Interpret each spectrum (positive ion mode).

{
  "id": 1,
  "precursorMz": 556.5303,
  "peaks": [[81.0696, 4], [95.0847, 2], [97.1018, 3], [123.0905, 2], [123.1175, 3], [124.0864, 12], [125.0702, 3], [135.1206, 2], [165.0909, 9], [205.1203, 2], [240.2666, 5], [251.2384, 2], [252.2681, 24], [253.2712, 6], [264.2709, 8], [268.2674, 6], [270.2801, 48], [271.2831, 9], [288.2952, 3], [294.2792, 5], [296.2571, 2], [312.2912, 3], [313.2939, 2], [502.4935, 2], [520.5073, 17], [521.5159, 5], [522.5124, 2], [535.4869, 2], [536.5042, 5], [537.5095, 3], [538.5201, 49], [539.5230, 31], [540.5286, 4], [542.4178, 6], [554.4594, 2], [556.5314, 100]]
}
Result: Ion formula C34H70NO4+; adduct and structure open. This scan alone may not settle the call. RT 9.3 min.

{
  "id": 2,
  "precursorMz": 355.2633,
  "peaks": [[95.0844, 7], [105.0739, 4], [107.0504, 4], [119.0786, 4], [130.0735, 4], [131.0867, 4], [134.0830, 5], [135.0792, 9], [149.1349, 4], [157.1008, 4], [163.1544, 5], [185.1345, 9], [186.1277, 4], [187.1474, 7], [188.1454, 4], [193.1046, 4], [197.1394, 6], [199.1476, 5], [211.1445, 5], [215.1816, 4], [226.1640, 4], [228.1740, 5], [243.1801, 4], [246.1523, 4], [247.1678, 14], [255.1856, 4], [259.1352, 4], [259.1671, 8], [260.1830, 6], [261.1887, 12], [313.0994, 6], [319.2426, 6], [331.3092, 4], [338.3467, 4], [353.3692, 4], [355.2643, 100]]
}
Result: Tentative composition C24H35O2+. RT 9.5 min.

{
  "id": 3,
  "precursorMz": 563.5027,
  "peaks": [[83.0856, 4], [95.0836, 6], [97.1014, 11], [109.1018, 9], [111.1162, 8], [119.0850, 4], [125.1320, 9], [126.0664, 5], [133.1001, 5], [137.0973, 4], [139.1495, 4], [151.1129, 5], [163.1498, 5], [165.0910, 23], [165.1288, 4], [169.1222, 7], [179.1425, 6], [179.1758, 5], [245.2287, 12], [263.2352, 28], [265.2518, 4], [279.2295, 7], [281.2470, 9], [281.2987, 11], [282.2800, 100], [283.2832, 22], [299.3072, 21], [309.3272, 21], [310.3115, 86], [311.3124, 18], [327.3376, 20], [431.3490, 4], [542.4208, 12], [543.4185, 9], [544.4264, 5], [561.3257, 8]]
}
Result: Tentative composition C36H67O4+. Another ion of the same compound would help confirm this. Some main peaks are unassigned, so the spectrum may be mixed. RT 9.3 min.

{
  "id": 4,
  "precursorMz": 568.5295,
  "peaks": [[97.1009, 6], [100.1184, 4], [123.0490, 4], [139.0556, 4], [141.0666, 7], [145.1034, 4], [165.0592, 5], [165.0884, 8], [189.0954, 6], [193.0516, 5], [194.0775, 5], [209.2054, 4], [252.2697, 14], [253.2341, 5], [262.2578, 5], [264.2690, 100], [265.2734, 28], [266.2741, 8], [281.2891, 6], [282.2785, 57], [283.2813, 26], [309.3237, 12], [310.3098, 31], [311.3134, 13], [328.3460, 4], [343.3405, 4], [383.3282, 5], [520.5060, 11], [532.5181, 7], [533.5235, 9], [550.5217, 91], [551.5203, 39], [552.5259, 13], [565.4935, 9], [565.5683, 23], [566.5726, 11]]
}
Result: Ion formula C35H70NO4+; adduct and structure open. This scan alone may not settle the call. RT 9.5 min.

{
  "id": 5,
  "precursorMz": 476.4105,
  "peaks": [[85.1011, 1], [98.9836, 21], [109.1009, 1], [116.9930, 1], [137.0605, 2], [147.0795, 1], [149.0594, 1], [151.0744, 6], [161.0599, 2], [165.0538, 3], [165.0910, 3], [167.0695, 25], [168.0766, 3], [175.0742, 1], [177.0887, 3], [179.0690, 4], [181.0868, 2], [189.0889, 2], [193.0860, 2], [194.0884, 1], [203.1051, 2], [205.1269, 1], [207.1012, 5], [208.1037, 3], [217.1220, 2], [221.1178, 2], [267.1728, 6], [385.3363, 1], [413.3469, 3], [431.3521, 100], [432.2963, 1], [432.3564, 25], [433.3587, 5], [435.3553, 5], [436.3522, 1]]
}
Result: Tentative composition C30H54NO3+. This scan alone may not settle the call. RT 9.3 min.
Peaks: 151.0744 C9H11O2+ | 167.0695 C9H11O3+ | 207.1012 C12H15O3+ | 431.3521 C28H47O3+

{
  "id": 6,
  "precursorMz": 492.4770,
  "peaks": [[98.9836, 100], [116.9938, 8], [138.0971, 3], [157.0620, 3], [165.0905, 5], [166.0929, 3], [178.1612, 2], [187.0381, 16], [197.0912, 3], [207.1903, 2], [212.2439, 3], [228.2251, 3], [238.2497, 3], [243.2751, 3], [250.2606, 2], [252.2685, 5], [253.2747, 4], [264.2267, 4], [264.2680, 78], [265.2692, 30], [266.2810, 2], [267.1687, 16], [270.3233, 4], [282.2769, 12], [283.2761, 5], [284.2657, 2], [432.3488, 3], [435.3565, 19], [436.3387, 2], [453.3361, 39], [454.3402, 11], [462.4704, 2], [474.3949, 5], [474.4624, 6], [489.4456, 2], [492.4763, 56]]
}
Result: Ion formula C32H62NO2+; adduct and structure open. Some main peaks are unassigned, so the spectrum may be mixed. RT 9.3 min.

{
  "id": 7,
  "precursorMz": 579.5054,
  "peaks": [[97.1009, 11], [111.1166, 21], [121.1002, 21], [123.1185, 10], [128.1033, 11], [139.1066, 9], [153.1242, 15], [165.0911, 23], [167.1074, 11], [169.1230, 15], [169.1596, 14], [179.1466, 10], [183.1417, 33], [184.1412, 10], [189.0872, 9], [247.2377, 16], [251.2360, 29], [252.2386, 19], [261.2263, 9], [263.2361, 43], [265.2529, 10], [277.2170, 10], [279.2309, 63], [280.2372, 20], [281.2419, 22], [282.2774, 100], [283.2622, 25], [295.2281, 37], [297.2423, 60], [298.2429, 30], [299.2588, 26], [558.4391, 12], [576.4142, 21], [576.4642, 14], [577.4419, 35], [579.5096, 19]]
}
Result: Fragments with one fitting formula: 165.0911 C10H13O2+, 111.1166 C8H15+, 97.1009 C7H13+. RT 9.4 min.

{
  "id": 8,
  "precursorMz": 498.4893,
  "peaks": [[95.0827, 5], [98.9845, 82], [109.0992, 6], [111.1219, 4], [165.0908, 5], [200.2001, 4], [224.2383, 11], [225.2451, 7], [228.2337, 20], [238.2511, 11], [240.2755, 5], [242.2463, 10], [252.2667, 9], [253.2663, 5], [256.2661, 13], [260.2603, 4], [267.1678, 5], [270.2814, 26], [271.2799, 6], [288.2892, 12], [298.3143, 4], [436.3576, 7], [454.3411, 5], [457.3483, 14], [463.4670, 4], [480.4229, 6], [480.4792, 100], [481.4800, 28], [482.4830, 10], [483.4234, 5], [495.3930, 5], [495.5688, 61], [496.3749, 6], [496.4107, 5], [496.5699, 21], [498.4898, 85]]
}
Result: Ion formula C31H64NO3+; adduct and structure open. This scan alone may not settle the call. RT 9.2 min.

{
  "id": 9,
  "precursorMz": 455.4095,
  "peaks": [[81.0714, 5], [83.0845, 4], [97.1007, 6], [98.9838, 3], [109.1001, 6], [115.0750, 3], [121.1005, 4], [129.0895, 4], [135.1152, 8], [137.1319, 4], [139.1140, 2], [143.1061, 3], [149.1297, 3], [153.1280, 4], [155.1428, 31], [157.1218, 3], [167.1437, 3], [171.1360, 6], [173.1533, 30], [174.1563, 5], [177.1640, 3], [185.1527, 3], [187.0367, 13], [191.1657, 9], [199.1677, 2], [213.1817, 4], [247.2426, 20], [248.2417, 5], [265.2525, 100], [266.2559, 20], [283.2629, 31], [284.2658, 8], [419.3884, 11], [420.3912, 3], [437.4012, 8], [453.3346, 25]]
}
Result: Tentative composition C28H55O4+. This scan alone may not settle the call. RT 9.2 min.
Chance of each structure for C28H54O4 [M+H]+: 12-decanoyloxyoctadecanoic acid, CCCCCCCCCC(=O)OC(CCCCCC)CCCCCCCCCCC(=O)O, p=0.11 | FAHFA 28:0, CCCCCCCCCC(=O)OC(CCCCCCCCC)CCCCCCCC(=O)O, p=0.09 | 2-hexadecanoyloxydodecanoic acid, CCCCCCCCCCCCCCCC(=O)OC(CCCCCCCCCC)C(=O)O, p=0.09 | 3-tetradecanoyloxytetradecanoic acid, CCCCCCCCCCCCCC(=O)OC(CCCCCCCCCCC)CC(=O)O, p=0.03 | none of these, p=0.68
Peaks: 83.0845 C6H11+ | 97.1007 C7H13+ | 109.1001 C8H13+ | 121.1005 C9H13+ | 153.1280 C10H17O+ | 155.1428 C10H19O+ | 173.1533 C10H21O2+ | 265.2525 C18H33O+ | 283.2629 C18H35O2+ | 419.3884 C28H51O2+

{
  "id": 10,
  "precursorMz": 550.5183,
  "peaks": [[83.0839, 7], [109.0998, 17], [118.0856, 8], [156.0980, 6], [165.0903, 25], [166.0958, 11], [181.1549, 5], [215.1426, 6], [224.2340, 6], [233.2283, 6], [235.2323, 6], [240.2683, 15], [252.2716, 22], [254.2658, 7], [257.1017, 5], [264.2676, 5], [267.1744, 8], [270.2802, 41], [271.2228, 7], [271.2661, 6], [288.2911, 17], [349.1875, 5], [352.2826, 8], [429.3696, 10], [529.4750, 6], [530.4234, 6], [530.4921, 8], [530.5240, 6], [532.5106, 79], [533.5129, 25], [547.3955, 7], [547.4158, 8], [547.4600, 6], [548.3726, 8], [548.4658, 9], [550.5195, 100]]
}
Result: Tentative composition C35H68NO3+. RT 9.4 min.

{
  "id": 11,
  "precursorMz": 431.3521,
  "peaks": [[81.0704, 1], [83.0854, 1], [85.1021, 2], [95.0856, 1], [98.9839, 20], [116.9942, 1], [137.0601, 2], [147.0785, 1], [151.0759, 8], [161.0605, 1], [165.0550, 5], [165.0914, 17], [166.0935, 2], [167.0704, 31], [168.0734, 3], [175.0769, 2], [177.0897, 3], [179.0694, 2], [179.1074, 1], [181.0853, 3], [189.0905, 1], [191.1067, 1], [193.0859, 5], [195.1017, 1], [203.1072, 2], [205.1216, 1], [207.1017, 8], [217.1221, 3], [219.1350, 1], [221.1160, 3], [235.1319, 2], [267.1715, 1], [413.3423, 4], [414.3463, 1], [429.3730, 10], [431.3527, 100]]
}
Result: Tentative composition C28H47O3+. This scan alone may not settle the call. RT 9.3 min.
Peaks: 81.0704 C6H9+ | 137.0601 C8H9O2+ | 151.0759 C9H11O2+ | 165.0550 C9H9O3+ | 165.0914 C10H13O2+ | 167.0704 C9H11O3+ | 177.0897 C11H13O2+ | 179.0694 C10H11O3+ | 181.0853 C10H13O3+ | 189.0905 C12H13O2+ | 191.1067 C12H15O2+ | 193.0859 C11H13O3+ | 203.1072 C13H15O2+ | 205.1216 C13H17O2+ | 207.1017 C12H15O3+ | 217.1221 C14H17O2+ | 221.1160 C13H17O3+ | 235.1319 C14H19O3+ | 431.3527 C28H47O3+ precursor

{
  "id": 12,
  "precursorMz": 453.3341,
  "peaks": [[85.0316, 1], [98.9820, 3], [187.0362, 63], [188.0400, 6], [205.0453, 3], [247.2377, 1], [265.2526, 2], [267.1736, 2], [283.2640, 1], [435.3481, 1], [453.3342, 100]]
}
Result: Tentative composition C28H46NaO3+. RT 9.3 min.
Chance of each structure for C28H46O3 [M+Na]+: Cc1c(O)cc2c(c1C=O)OC(C)(CCCC(C)CCCC(C)CCCC(C)C)CC2, p=0.11 | Cc1cc(O)c(C=O)c2c1OC(C)(CCCC(C)CCCC(C)CCCC(C)C)CC2, p=0.10 | CC(=O)c1c(O)ccc2c1OC(C)(CCCC(C)CCCC(C)CCCC(C)C)CC2, p=0.06 | CC(=O)c1cc2c(cc1O)OC(C)(CCCC(C)CCCC(C)CCCC(C)C)CC2, p=0.04 | none of these, p=0.69
Peaks: 187.0362 C9H8NaO3+ | 453.3342 C28H46NaO3+ precursor

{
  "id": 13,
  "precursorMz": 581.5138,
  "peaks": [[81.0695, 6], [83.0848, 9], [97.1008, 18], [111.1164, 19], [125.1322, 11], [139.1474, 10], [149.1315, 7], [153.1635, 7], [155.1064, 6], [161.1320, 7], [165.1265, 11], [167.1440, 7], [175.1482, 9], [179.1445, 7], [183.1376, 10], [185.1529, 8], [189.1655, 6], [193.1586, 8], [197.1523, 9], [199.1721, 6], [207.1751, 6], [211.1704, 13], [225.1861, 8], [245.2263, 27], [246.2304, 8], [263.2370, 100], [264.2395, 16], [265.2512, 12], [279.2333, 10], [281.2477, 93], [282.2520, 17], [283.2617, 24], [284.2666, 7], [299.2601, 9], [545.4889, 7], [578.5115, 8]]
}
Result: Tentatively 12-[(Z,12R)-12-hydroxyoctadec-9-enoyl]oxyoctadecanoic acid, CCCCCCC(O)CC=CCCCCCCCC(=O)OC(CCCCCC)CCCCCCCCCCC(=O)O or a related isomer (C36H68O5, [M+H]+). Class: Fatty Acyls. RT 9.3 min.
Chance of each structure for C36H68O5 [M+H]+: 12-[(Z,12R)-12-hydroxyoctadec-9-enoyl]oxyoctadecanoic acid, CCCCCCC(O)CC=CCCCCCCCC(=O)OC(CCCCCC)CCCCCCCCCCC(=O)O, p=0.24 | none of these, p=0.76
Peaks: 81.0695 C6H9+ | 83.0848 C6H11+ | 97.1008 C7H13+ | 111.1164 C8H15+ | 125.1322 C9H17+ | 139.1474 C10H19+ | 149.1315 C11H17+ | 153.1635 C11H21+ | 155.1064 C9H15O2+ | 161.1320 C12H17+ | 165.1265 C11H17O+ | 175.1482 C13H19+ | 183.1376 C11H19O2+ | 185.1529 C11H21O2+ | 193.1586 C13H21O+ | 197.1523 C12H21O2+ | 245.2263 C18H29+ | 263.2370 C18H31O+ | 265.2512 C18H33O+ | 281.2477 C18H33O2+ | 283.2617 C18H35O2+

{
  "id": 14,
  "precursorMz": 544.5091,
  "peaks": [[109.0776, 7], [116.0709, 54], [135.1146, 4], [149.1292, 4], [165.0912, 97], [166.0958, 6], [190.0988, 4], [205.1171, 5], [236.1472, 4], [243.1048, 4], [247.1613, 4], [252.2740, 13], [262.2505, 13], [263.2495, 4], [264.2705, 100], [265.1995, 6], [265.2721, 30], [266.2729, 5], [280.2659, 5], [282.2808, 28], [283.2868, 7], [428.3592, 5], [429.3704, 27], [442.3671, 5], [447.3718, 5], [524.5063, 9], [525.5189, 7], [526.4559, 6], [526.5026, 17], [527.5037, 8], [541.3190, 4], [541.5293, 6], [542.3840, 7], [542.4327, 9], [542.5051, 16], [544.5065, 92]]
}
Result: Tentative composition C36H66NO2+. This scan alone may not settle the call. RT 9.5 min.

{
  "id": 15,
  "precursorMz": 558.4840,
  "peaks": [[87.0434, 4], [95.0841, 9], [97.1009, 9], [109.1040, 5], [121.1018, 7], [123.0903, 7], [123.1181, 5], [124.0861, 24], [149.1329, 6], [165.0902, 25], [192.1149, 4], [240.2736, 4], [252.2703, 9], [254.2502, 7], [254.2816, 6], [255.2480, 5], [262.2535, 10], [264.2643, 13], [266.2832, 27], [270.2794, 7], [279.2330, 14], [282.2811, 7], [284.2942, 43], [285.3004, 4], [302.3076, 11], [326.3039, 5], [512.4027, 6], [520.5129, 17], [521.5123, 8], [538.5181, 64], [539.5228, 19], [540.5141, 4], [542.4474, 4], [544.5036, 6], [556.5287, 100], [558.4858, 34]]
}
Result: Tentative composition C34H65NNaO3+. Another ion of the same compound would help confirm this. RT 9.5 min.

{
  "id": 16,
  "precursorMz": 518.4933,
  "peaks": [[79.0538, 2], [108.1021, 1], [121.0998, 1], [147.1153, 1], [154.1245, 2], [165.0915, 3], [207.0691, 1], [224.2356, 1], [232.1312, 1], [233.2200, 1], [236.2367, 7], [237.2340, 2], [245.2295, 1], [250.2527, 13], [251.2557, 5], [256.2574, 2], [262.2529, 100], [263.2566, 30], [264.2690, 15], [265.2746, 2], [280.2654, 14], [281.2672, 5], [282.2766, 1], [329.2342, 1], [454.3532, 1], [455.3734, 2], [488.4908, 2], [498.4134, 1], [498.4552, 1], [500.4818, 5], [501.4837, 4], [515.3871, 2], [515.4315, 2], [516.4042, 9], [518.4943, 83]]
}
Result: A weak lead: Cer 34:2;O2, C34H65NO3, [M+H-H2O]+. RT 9.5 min.
Peaks: 236.2367 C16H30N+ | 250.2527 C17H32N+ | 262.2529 C18H32N+ | 264.2690 C18H34N+ | 500.4818 C34H62NO+ | 518.4943 C34H64NO2+ precursor

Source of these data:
Sample origin: Homo sapiens
Mass spectrometer: maXis impact HD
Material: stool (fecal swab)
Method: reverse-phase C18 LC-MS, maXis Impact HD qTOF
Extract: 90% ethanol-water
Study: American Gut Phase 1 - Metabolomics
